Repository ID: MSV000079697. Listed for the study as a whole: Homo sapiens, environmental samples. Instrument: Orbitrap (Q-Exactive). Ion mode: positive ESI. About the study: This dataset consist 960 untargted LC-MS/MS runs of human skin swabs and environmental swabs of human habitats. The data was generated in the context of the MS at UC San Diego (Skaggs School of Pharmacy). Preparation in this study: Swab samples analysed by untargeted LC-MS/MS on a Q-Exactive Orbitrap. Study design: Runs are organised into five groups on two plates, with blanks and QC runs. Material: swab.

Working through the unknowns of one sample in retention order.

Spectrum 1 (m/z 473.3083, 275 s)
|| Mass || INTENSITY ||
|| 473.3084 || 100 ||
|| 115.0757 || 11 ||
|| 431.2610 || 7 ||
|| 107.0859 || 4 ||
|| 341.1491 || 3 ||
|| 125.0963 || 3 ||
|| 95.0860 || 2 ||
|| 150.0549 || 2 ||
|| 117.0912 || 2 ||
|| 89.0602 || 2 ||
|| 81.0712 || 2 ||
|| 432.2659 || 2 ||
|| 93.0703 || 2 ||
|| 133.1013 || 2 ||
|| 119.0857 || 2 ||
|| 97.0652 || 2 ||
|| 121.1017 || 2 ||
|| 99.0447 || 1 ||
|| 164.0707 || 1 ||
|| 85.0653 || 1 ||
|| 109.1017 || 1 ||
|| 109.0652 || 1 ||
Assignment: Precursor loses C3H6 to 431.2610. Small ions: 133.1013 C10H13+, 125.0963 C8H13O+, 121.1017 C9H13+, 119.0857 C9H11+, 117.0912 C6H13O2+, 115.0757 C6H11O2+, 109.1017 C8H13+, 109.0652 C7H9O+, 107.0859 C8H11+, 99.0447 C5H7O2+, 97.0652 C6H9O+, 95.0860 C7H11+, 93.0703 C7H9+, 89.0602 C4H9O2+, 85.0653 C5H9O+. Commonly read as 89.0602 (polyethylene glycol unit), though other structures fit. No formula scored well. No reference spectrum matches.

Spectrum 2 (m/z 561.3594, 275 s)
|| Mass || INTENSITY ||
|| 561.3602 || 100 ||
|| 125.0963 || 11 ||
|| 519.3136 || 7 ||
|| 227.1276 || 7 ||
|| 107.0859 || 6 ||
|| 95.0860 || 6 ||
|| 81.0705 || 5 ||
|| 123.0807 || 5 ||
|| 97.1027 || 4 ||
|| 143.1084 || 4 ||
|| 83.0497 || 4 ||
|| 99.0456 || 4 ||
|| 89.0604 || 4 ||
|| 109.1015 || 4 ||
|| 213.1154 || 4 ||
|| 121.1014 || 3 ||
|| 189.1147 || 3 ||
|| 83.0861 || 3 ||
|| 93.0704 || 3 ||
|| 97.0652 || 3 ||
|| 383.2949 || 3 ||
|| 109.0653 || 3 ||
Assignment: Precursor loses C3H6 to 519.3136. Small ions: 125.0963 C8H13O+, 123.0807 C8H11O+, 121.1014 C9H13+, 109.1015 C8H13+, 109.0653 C7H9O+, 107.0859 C8H11+, 97.0652 C6H9O+, 95.0860 C7H11+, 93.0704 C7H9+, 89.0604 C4H9O2+, 83.0861 C6H11+, 83.0497 C5H7O+, 81.0705 C6H9+. Commonly read as 89.0604 (polyethylene glycol unit), though other structures fit. No formula scored well. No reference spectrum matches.

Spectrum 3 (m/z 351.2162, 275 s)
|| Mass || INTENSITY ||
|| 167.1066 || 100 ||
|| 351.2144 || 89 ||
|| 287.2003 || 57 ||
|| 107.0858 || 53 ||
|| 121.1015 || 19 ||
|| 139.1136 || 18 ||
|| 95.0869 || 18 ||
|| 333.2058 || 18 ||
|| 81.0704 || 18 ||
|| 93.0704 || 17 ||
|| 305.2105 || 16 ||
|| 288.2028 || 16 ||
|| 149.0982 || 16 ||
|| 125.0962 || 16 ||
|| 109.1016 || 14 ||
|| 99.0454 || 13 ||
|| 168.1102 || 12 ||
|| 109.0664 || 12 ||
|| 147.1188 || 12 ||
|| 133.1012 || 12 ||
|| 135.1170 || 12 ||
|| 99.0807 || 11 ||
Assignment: Precursor loses H2O to 333.2058, CH2O2 to 305.2105, CH2O2 + H2O to 287.2003. Tentative formulas, best first: C20H31O5+ 0.88. If right, neutral C20H30O5, [M+H]+. If C20H31O5+: fragment formulas: 333.2058 C20H29O4+, 305.2105 C19H29O3+, 287.2003 C19H27O2+, 167.1066 C10H15O2+, 135.1170 C10H15+, 133.1012 C10H13+, 125.0962 C8H13O+, 121.1015 C9H13+, 109.1016 C8H13+, 107.0858 C8H11+, 99.0807 C6H11O+, 93.0704 C7H9+, 81.0704 C6H9+. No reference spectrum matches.

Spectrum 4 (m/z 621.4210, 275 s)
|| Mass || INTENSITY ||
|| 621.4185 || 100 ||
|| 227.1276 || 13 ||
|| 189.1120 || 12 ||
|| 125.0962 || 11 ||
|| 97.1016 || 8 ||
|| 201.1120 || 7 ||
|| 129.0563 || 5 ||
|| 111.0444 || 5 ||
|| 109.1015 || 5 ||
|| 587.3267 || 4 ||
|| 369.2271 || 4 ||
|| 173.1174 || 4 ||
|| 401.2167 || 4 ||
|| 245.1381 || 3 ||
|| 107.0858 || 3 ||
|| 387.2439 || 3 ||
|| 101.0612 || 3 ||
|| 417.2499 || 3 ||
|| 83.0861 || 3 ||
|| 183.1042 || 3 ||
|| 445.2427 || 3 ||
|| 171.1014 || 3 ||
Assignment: [M+Na]+ of C30H62O11; probably PPG (10), CC(O)COC(C)COC(C)COC(C)COC(C)COC(C)COC(C)COC(C)COC(C)COC(C)CO or a near isomer. This ion alone may not settle the call.
Peak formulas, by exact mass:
- 83.0861 C6H11+
- 97.1016 C7H13+
- 107.0858 C8H11+
- 109.1015 C8H13+
- 111.0444 C6H7O2+
- 125.0962 C8H13O+
- 171.1014 C9H15O3+
- 173.1174 C9H17O3+
- 189.1120 C9H17O4+
- 201.1120 C10H17O4+
- 227.1276 C12H19O4+
- 245.1381 C12H21O5+
- 621.4185 C30H62NaO11+ precursor

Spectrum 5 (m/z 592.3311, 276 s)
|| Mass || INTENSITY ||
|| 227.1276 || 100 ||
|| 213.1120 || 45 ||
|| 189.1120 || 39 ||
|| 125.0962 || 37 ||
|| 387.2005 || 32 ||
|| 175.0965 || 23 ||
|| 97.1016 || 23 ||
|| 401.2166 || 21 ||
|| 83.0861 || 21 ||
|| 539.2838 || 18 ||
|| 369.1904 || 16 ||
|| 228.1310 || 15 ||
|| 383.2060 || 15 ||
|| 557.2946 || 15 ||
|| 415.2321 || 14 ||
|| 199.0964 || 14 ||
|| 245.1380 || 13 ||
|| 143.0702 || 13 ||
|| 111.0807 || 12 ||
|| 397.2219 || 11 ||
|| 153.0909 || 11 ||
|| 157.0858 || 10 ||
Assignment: Tentative composition C28H50NO12+.
Peak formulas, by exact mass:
- 83.0861 C6H11+
- 97.1016 C7H13+
- 111.0807 C7H11O+
- 125.0962 C8H13O+
- 143.0702 C7H11O3+
- 153.0909 C9H13O2+
- 157.0858 C8H13O3+
- 175.0965 C8H15O4+
- 189.1120 C9H17O4+
- 199.0964 C10H15O4+
- 213.1120 C11H17O4+
- 227.1276 C12H19O4+
- 245.1380 C12H21O5+
- 369.1904 C19H29O7+
- 383.2060 C20H31O7+
- 387.2005 C19H31O8+
- 397.2219 C21H33O7+
- 401.2166 C20H33O8+
- 415.2321 C21H35O8+
- 539.2838 C28H43O10+ (2 H2O + NH3 lost)
- 557.2946 C28H45O11+ (H2O + NH3 lost)

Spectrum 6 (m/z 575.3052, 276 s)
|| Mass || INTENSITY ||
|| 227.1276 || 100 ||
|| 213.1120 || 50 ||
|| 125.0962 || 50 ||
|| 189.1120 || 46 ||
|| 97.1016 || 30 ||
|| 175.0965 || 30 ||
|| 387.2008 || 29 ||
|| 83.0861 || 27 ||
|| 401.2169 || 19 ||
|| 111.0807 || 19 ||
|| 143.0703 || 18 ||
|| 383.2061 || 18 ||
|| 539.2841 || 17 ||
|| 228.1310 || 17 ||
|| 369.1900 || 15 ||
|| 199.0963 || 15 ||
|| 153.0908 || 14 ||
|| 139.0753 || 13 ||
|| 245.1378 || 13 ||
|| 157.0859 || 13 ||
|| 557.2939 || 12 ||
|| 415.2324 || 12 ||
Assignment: Tentative composition C28H47O12+.
Peak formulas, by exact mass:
- 83.0861 C6H11+
- 97.1016 C7H13+
- 111.0807 C7H11O+
- 125.0962 C8H13O+
- 139.0753 C8H11O2+
- 143.0703 C7H11O3+
- 153.0908 C9H13O2+
- 157.0859 C8H13O3+
- 175.0965 C8H15O4+
- 189.1120 C9H17O4+
- 199.0963 C10H15O4+
- 213.1120 C11H17O4+
- 227.1276 C12H19O4+
- 245.1378 C12H21O5+
- 369.1900 C19H29O7+
- 383.2061 C20H31O7+
- 387.2008 C19H31O8+
- 401.2169 C20H33O8+
- 415.2324 C21H35O8+
- 539.2841 C28H43O10+ (2 H2O lost)
- 557.2939 C28H45O11+ (H2O lost)

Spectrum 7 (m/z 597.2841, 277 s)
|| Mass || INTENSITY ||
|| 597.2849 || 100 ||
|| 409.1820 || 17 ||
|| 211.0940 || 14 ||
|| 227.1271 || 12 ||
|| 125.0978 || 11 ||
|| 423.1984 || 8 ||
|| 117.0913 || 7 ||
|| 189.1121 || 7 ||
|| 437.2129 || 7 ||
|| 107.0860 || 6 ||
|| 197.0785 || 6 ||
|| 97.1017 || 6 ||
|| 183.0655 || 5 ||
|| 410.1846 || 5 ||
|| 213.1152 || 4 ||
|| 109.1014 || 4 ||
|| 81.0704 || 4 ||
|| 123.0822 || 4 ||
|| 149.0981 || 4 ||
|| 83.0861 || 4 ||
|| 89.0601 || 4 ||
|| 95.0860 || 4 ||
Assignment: Small ions: 117.0913 C6H13O2+, 109.1014 C8H13+, 107.0860 C8H11+, 97.1017 C7H13+, 95.0860 C7H11+, 89.0601 C4H9O2+, 83.0861 C6H11+, 81.0704 C6H9+. Commonly read as 89.0601 (polyethylene glycol unit), though other structures fit. No formula scored well. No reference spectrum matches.

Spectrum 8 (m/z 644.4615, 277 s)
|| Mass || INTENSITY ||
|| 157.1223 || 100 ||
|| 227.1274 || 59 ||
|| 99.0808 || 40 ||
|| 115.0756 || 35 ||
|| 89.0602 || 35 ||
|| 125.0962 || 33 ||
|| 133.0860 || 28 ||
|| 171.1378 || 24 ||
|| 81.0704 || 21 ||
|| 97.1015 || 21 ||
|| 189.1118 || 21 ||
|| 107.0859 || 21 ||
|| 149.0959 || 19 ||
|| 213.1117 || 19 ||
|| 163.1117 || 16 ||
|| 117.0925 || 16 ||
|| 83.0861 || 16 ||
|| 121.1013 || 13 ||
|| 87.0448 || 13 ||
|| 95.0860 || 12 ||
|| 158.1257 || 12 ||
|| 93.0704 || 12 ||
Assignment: Small ions: 133.0860 C6H13O3+, 125.0962 C8H13O+, 121.1013 C9H13+, 115.0756 C6H11O2+, 107.0859 C8H11+, 99.0808 C6H11O+, 97.1015 C7H13+, 95.0860 C7H11+, 93.0704 C7H9+, 89.0602 C4H9O2+, 87.0448 C4H7O2+, 83.0861 C6H11+, 81.0704 C6H9+. Commonly read as 133.0860 (polyethylene glycol unit), 89.0602 (polyethylene glycol unit), though other structures fit. No formula scored well. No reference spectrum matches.

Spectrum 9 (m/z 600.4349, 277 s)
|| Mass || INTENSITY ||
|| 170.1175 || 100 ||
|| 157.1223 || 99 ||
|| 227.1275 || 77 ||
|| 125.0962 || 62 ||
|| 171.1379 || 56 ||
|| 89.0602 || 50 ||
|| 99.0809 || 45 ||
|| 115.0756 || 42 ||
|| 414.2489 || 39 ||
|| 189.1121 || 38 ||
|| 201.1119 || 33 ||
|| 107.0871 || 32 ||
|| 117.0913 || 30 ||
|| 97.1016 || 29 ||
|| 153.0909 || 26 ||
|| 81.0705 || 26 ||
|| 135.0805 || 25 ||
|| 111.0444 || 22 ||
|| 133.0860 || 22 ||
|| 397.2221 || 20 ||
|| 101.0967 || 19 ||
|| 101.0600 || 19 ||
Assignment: Small ions: 157.1223 C9H17O2+, 135.0805 C9H11O+, 133.0860 C6H13O3+, 125.0962 C8H13O+, 117.0913 C6H13O2+, 115.0756 C6H11O2+, 111.0444 C6H7O2+, 101.0967 C6H13O+, 101.0600 C5H9O2+, 99.0809 C6H11O+, 97.1016 C7H13+, 89.0602 C4H9O2+, 81.0705 C6H9+. Commonly read as 133.0860 (polyethylene glycol unit), 89.0602 (polyethylene glycol unit), though other structures fit. No formula scored well. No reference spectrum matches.

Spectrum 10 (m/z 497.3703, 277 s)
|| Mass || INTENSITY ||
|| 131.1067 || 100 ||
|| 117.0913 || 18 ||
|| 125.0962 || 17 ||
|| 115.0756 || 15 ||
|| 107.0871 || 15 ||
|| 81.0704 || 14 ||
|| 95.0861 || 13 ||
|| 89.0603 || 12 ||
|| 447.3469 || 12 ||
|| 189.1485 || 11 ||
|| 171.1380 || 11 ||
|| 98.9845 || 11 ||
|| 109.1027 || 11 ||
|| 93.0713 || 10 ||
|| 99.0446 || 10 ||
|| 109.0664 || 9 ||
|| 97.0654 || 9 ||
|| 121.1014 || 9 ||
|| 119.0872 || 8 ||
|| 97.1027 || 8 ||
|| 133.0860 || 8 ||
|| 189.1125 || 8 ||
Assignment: Small ions: 171.1380 C10H19O2+, 133.0860 C6H13O3+, 131.1067 C7H15O2+, 125.0962 C8H13O+, 121.1014 C9H13+, 117.0913 C6H13O2+, 115.0756 C6H11O2+, 99.0446 C5H7O2+, 97.0654 C6H9O+, 95.0861 C7H11+, 89.0603 C4H9O2+, 81.0704 C6H9+. No formula scored well. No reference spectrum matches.

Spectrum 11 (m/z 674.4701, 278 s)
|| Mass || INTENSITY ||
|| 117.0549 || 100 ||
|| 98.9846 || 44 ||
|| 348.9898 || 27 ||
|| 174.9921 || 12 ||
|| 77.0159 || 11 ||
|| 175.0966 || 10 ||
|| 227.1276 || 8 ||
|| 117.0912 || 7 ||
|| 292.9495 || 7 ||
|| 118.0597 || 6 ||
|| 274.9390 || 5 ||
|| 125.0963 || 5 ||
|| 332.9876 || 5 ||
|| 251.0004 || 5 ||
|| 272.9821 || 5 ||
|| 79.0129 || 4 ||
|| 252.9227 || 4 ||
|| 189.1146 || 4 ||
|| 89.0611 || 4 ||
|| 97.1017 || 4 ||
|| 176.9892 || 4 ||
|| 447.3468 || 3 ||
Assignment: Tentative composition C32H68NO13+. This scan alone may not settle the call.
Peak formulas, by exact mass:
- 117.0549 C5H9O3+
- 117.0912 C6H13O2+
- 125.0963 C8H13O+
- 175.0966 C8H15O4+
- 227.1276 C12H19O4+

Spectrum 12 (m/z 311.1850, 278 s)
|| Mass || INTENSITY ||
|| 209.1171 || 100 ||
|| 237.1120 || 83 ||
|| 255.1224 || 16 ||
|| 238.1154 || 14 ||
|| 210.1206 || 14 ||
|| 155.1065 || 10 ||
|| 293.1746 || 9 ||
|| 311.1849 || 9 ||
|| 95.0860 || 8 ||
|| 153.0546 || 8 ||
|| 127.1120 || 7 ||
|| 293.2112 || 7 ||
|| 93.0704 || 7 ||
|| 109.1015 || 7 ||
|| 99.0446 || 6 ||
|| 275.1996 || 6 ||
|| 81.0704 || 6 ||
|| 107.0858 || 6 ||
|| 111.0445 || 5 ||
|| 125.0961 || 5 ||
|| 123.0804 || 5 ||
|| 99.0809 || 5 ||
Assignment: Likely formula C17H26O5 ([M+H]+, ion C17H27O5+).
Peak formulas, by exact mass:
- 81.0704 C6H9+
- 93.0704 C7H9+
- 95.0860 C7H11+
- 99.0446 C5H7O2+
- 99.0809 C6H11O+
- 107.0858 C8H11+
- 109.1015 C8H13+
- 111.0445 C6H7O2+
- 123.0804 C8H11O+
- 125.0961 C8H13O+
- 127.1120 C8H15O+
- 153.0546 C8H9O3+
- 155.1065 C9H15O2+
- 209.1171 C12H17O3+
- 237.1120 C13H17O4+ (C4H10O lost)
- 255.1224 C13H19O5+ (C4H8 lost)
- 293.1746 C17H25O4+ (H2O lost)
- 311.1849 C17H27O5+ precursor

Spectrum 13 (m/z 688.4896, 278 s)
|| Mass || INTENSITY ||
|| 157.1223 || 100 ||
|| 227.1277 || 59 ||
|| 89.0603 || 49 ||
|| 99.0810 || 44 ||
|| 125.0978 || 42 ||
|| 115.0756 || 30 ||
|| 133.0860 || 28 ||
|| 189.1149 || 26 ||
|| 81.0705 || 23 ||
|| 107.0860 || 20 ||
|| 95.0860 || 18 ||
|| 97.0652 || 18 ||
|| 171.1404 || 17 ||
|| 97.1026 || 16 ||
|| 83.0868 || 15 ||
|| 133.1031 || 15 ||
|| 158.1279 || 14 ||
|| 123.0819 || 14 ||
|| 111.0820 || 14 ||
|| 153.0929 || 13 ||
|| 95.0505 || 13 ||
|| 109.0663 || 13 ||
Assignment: Small ions: 157.1223 C9H17O2+, 133.0860 C6H13O3+, 115.0756 C6H11O2+, 107.0860 C8H11+, 99.0810 C6H11O+, 97.0652 C6H9O+, 95.0860 C7H11+, 89.0603 C4H9O2+, 81.0705 C6H9+. Commonly read as 133.0860 (polyethylene glycol unit), 89.0603 (polyethylene glycol unit), though other structures fit. No formula scored well. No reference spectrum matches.

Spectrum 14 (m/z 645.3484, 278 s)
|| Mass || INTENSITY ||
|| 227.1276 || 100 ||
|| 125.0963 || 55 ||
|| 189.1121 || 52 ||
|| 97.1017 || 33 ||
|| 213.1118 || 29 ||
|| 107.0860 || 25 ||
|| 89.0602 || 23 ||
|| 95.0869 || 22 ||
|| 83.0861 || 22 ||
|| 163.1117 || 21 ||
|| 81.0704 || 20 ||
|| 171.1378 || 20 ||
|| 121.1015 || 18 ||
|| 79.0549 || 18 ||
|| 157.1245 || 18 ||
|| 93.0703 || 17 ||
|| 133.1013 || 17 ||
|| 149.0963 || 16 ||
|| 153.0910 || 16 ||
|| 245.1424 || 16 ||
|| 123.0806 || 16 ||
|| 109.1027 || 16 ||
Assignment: Tentative formulas, best first: C32H53O13+ 0.54. If right, neutral C32H52O13, [M+H]+. If C32H53O13+: fragments: 227.1276 C12H19O4+, 213.1118 C11H17O4+, 189.1121 C9H17O4+, 171.1378 C10H19O2+, 163.1117 C11H15O+, 153.0910 C9H13O2+, 149.0963 C10H13O+, 133.1013 C10H13+, 125.0963 C8H13O+, 123.0806 C8H11O+, 121.1015 C9H13+, 107.0860 C8H11+, 97.1017 C7H13+, 93.0703 C7H9+, 89.0602 C4H9O2+, 83.0861 C6H11+, 81.0704 C6H9+, 79.0549 C6H7+. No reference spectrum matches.

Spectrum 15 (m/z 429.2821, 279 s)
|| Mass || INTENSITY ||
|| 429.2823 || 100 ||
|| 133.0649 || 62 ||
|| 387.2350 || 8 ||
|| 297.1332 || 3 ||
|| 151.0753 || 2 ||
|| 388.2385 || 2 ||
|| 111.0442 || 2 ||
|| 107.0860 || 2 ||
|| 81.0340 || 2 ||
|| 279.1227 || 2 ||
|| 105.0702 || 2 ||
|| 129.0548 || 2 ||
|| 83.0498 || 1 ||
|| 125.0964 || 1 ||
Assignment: Likely formula C21H42O7 ([M+Na]+, ion C21H42NaO7+). This ion alone may not settle the call.
Peak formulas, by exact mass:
- 133.0649 C9H9O+
- 387.2350 C18H36NaO7+ (C3H6 lost)
- 429.2823 C21H42NaO7+ precursor
